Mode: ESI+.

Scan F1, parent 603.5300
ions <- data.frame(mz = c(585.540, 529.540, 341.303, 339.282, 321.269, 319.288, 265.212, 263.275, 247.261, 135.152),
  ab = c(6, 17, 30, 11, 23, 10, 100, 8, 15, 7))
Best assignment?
The ion is C39H71O4+. A better scan would help confirm this. Some main peaks are unassigned, so the spectrum may be mixed. Retention 4467 s.

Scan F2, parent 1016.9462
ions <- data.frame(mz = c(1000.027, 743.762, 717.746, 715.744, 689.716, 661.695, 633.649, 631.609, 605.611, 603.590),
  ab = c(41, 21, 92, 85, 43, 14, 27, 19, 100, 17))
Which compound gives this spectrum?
Best ion formula, uncertain: C65H124NO6+. The selected precursor is its M+2 isotope peak. Retention 4464 s.

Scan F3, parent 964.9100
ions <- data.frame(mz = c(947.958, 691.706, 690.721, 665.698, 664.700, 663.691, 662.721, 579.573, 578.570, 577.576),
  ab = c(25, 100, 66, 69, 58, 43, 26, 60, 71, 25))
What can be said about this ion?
Best ion formula, uncertain: C61H120NO6+. The selected precursor is its M+2 isotope peak. Retention 4434 s.

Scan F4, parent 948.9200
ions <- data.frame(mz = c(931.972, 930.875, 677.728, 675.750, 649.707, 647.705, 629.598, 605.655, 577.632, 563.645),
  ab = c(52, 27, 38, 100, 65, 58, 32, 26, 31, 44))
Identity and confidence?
Best ion formula, uncertain: C61H120NO5+. The selected precursor is its M+2 isotope peak. Retention 4443 s.

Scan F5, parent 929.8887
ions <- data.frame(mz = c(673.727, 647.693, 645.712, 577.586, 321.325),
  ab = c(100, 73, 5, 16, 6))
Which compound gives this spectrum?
Best ion formula, uncertain: C61H117O5+. A better scan would help confirm this. Retention 4455 s.

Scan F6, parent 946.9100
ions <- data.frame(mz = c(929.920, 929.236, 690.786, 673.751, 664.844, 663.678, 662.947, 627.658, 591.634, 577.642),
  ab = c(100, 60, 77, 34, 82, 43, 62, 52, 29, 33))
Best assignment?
Best ion formula, uncertain: C61H120NO5+. A better scan would help confirm this. Retention 4441 s.

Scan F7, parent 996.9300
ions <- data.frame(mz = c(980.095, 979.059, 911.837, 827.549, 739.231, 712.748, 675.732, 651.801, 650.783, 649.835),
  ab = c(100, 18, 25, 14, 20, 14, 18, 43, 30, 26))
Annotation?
Best ion formula, uncertain: C65H122NO5+. A better scan would help confirm this. Retention 4446 s.

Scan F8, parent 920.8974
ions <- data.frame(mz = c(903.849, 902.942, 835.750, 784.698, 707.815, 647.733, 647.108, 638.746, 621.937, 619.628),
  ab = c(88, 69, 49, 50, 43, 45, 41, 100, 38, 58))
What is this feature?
Best ion formula, uncertain: C59H118NO5+. A better scan would help confirm this. Retention 4472 s.

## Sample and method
Species: Homo sapiens
MS platform: LTQ Orbitrap Velos
Preparation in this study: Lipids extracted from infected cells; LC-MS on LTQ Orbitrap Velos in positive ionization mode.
Run details: method: lipidomics, positive ionization, LTQ Orbitrap Velos; material: cells; time: 36 h post-infection; strain: 2B4; dose: MOI 5; treatment: icSARS-CoV infection
Data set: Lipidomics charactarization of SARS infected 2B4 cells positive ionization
